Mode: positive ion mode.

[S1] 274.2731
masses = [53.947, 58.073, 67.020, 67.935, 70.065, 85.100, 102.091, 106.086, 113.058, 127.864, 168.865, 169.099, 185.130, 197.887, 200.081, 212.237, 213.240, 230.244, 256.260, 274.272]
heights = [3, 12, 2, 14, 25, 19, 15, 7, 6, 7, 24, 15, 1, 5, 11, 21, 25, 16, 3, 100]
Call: Ion formula C16H36NO2+; adduct and structure open. This scan alone may not settle the call. RT = 14.8 min

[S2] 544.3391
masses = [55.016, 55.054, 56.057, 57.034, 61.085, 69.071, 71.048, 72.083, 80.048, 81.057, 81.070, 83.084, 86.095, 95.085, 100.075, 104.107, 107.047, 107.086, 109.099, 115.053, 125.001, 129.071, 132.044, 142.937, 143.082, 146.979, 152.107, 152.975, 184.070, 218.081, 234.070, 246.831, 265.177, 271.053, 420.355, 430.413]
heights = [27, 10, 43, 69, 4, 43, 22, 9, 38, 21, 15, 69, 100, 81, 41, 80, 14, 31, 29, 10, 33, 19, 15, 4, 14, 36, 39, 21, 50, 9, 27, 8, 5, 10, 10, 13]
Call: Ion formula probably C26H52NNaO7P+. Another ion of the same compound would help confirm this. RT = 14.7 min.
Peak formulas, by exact mass: m/z 55.016 CH4NaO+ | m/z 55.054 C4H7+ | m/z 57.034 C3H5O+ | m/z 71.048 C4H7O+ | m/z 80.048 C3H7NNa+ | m/z 81.070 C6H9+ | m/z 95.085 C7H11+ | m/z 100.075 C5H10NO+ | m/z 104.107 C5H14NO+ | m/z 107.047 C5H8NaO+ | m/z 107.086 C8H11+ | m/z 129.071 C10H9+ | m/z 132.044 C8H6NO+ | m/z 152.107 C9H14NO+ | m/z 218.081 C12H12NO3+ | m/z 265.177 C14H26NaO3+

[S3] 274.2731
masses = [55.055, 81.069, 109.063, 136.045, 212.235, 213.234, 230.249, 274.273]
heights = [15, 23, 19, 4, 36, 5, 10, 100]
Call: Ion formula C16H36NO2+; adduct and structure open. This scan alone may not settle the call. RT = 14.4 min

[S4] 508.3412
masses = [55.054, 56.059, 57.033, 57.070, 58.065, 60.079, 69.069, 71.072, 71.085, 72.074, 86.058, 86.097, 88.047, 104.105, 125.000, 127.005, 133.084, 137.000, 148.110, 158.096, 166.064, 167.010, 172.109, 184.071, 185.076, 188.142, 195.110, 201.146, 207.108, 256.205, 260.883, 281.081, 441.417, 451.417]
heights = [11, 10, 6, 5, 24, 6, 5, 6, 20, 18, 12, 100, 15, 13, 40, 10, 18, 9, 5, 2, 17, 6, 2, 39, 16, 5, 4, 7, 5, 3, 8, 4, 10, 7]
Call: Ion C25H51NO7P+, likely [M+H]+ of C25H50NO7P; structure open. Likely class: Glycerophospholipids. RT = 14.6 min.
Peak formulas, by exact mass: m/z 55.054 C4H7+ | m/z 57.033 C3H5O+ | m/z 57.070 C4H9+ | m/z 58.065 C3H8N+ | m/z 69.069 C5H9+ | m/z 71.085 C5H11+ | m/z 86.097 C5H12N+ | m/z 125.000 C2H6O4P+ | m/z 137.000 C3H6O4P+ | m/z 167.010 C4H8O5P+ | m/z 188.142 C13H18N+

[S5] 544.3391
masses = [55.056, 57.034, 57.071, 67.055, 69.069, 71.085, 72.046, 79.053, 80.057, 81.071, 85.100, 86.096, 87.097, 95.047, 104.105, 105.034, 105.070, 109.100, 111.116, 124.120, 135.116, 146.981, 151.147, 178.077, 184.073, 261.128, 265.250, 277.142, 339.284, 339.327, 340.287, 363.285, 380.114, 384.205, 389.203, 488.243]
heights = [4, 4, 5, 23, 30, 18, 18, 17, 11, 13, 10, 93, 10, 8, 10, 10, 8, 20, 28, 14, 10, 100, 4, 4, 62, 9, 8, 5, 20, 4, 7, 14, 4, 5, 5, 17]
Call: Ion formula probably C28H51NO7P+. RT = 14.7 min.
Peak formulas, by exact mass: m/z 57.034 C3H5O+ | m/z 67.055 C5H7+ | m/z 69.069 C5H9+ | m/z 71.085 C5H11+ | m/z 79.053 C6H7+ | m/z 85.100 C6H13+ | m/z 86.096 C5H12N+ | m/z 105.034 C7H5O+ | m/z 105.070 C8H9+ | m/z 111.116 C8H15+ | m/z 184.073 C5H15NO4P+ | m/z 261.128 C19H17O+ | m/z 277.142 C16H21O4+

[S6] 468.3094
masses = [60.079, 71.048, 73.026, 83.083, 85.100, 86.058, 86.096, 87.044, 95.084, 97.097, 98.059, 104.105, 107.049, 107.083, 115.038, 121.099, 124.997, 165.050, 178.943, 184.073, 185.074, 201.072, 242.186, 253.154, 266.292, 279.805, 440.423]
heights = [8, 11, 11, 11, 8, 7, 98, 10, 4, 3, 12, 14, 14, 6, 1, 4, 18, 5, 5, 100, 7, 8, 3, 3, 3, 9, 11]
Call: Ion formula C22H47NO7P+; adduct and structure open. This scan alone may not settle the call. RT = 14.7 min.
Peak formulas, by exact mass: m/z 71.048 C4H7O+ | m/z 85.100 C6H13+ | m/z 86.096 C5H12N+ | m/z 87.044 C4H7O2+ | m/z 98.059 C5H8NO+ | m/z 107.049 C7H7O+ | m/z 184.073 C5H15NO4P+

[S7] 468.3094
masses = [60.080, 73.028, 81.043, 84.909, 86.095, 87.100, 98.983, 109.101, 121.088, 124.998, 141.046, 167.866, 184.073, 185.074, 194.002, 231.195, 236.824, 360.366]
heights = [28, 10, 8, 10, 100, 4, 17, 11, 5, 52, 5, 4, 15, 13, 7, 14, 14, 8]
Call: Ion formula C22H47NO7P+; adduct and structure open. RT = 14.6 min

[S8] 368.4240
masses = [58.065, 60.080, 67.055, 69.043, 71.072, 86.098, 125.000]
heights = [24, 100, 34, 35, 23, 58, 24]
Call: Ion formula C25H54N+; adduct and structure open. This scan alone may not settle the call. RT = 14.5 min

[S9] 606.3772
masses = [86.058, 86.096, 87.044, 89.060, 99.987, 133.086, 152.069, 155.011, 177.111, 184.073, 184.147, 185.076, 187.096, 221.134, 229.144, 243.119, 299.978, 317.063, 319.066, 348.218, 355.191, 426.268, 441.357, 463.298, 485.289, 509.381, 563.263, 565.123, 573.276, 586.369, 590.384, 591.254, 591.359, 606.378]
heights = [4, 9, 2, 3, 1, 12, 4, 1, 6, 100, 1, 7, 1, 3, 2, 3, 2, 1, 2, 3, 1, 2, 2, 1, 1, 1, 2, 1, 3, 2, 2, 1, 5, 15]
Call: A weak lead: PC 22:2;O, C30H56NO9P, [M+H]+. RT = 14.7 min.
Peak formulas, by exact mass: m/z 86.096 C5H12N+ | m/z 133.086 C6H13O3+ | m/z 184.073 C5H15NO4P+ | m/z 606.378 precursor

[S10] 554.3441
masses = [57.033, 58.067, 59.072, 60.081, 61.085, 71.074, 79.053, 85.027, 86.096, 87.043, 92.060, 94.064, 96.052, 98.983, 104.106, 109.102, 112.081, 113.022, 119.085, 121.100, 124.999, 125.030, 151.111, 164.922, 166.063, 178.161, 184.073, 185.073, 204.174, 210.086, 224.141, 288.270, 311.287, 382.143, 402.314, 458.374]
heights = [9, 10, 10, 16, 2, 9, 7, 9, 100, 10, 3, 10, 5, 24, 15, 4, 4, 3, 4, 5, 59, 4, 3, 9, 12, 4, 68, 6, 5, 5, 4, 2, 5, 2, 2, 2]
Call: A weak lead: PC 18:0;O, C26H52NO9P, [M+H]+. RT = 14.5 min.
Peak formulas, by exact mass: m/z 57.033 C3H5O+ | m/z 60.081 C3H10N+ | m/z 86.096 C5H12N+ | m/z 87.043 C4H7O2+ | m/z 119.085 C9H11+ | m/z 124.999 C2H6O4P+ | m/z 166.063 C5H13NO3P+ | m/z 184.073 C5H15NO4P+ | m/z 204.174 C14H22N+ | m/z 224.141 C9H23NO3P+

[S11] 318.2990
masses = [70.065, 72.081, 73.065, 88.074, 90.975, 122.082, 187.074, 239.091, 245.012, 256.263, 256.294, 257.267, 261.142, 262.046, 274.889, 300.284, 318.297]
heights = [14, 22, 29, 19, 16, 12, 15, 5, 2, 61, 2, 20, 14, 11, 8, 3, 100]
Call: By mass alone: 122.082 C4H12NO3+, 72.081 C4H10N+, 70.065 C4H8N+. Possible markers: 70.065 (proline immonium). Formula candidates: C18H40NO3+, score 0.24. RT = 14.7 min

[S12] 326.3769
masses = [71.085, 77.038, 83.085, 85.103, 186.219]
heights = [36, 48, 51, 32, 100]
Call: Ion formula probably C22H48N+. RT = 14.4 min

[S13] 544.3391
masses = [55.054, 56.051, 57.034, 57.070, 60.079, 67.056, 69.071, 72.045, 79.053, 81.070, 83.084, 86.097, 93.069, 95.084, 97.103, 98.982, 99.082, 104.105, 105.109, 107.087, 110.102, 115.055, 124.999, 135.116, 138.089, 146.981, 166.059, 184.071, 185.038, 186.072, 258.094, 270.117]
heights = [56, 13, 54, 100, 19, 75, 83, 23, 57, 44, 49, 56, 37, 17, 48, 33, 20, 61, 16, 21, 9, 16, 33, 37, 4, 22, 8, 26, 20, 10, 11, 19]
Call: Ion formula probably C28H51NO7P+. This scan alone may not settle the call. RT = 14.6 min.
Peak formulas, by exact mass: m/z 55.054 C4H7+ | m/z 57.034 C3H5O+ | m/z 57.070 C4H9+ | m/z 69.071 C5H9+ | m/z 72.045 C3H6NO+ | m/z 79.053 C6H7+ | m/z 81.070 C6H9+ | m/z 86.097 C5H12N+ | m/z 115.055 C9H7+ | m/z 135.116 C10H15+

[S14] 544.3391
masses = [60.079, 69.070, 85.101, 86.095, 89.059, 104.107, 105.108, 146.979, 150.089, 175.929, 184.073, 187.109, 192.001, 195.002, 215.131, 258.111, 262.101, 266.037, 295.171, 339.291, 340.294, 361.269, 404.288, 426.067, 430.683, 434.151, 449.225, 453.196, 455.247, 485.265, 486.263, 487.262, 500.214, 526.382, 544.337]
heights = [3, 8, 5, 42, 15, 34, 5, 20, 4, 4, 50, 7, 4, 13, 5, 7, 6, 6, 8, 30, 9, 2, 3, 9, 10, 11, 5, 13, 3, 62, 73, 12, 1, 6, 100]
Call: Ion formula probably C28H51NO7P+. This scan alone may not settle the call. RT = 14.7 min.
Peak formulas, by exact mass: m/z 69.070 C5H9+ | m/z 85.101 C6H13+ | m/z 104.107 C5H14NO+ | m/z 184.073 C5H15NO4P+ | m/z 339.291 C21H39O3+ | m/z 485.265 C25H42O7P+ (C3H9N lost) | m/z 486.263 C24H41NO7P+ (C4H10 lost) | m/z 544.337 precursor

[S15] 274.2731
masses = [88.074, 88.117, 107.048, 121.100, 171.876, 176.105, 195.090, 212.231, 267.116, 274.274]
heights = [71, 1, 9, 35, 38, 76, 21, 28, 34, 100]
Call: Ion formula C16H36NO2+; adduct and structure open. This scan alone may not settle the call. RT = 14.4 min

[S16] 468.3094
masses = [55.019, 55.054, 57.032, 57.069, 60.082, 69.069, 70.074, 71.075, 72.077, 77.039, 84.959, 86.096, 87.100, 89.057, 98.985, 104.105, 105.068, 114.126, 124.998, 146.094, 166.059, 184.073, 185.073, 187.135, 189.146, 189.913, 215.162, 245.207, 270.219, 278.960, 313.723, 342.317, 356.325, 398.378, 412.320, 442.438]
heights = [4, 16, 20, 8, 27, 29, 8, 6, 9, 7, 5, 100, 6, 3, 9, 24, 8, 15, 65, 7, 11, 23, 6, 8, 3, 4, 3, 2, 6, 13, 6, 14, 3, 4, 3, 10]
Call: Ion formula C22H47NO7P+; adduct and structure open. RT = 14.5 min

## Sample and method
Organism: Tunicata
Mass spectrometer: 6545 Q-TOF LC/MS
Study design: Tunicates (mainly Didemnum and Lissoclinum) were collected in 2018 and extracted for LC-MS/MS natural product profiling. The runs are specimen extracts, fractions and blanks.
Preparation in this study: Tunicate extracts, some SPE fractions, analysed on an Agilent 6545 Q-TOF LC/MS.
Method: Agilent 6545 Q-TOF LC/MS
Material: tunicate
Dataset: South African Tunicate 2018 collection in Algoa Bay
